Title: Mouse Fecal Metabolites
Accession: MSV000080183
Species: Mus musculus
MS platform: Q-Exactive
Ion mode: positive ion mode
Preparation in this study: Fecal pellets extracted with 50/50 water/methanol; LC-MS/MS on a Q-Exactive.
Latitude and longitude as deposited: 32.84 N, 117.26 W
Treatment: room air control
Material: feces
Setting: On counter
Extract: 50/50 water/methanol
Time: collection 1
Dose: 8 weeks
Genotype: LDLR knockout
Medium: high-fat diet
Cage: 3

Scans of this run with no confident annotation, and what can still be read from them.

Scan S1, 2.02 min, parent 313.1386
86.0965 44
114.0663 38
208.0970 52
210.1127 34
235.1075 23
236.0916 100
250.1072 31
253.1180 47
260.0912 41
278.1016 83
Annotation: Ion formula probably C14H21N2O6+.
Peaks: 86.0965 C5H12N+ | 208.0970 C11H14NO3+ | 210.1127 C11H16NO3+ | 235.1075 C12H15N2O3+ | 236.0916 C12H14NO4+ | 250.1072 C13H16NO4+ | 253.1180 C12H17N2O4+ | 260.0912 C14H14NO4+ | 278.1016 C14H16NO5+

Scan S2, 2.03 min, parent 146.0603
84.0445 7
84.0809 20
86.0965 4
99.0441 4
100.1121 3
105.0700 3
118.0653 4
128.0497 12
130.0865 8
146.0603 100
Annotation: Ion formula probably C9H8NO+.

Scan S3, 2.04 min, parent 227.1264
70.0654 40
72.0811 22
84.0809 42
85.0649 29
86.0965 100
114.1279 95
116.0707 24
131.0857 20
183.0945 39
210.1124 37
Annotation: Small ions: 86.0965 C5H12N+, 84.0809 C5H10N+, 72.0811 C4H10N+, 70.0654 C4H8N+. Often a marker: 86.0965 (leucine or isoleucine immonium), 84.0809 (lysine or pipecolate immonium), 70.0654 (proline immonium); isomers are possible.
